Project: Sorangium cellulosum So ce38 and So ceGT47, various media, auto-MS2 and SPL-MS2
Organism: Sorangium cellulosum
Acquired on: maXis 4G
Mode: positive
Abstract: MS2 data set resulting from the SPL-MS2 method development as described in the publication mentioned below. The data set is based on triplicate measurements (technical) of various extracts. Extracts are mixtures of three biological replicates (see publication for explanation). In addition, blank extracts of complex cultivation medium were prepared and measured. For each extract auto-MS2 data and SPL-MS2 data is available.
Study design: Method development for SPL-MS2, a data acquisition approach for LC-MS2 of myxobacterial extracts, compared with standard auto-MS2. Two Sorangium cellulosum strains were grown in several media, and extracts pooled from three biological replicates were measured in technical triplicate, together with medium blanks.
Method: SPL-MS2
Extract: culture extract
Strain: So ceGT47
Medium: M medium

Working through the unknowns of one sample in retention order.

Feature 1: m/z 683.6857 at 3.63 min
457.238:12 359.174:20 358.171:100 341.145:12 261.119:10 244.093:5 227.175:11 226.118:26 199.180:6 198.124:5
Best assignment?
Formula candidates: C44H91O4+ (37% of fragment height).

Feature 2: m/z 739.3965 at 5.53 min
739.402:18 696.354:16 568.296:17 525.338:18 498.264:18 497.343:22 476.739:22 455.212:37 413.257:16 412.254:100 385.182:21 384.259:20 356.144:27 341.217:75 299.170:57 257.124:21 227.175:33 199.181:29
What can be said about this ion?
Unassigned.

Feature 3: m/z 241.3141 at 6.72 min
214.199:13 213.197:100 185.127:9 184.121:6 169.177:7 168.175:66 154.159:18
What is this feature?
Not annotated.
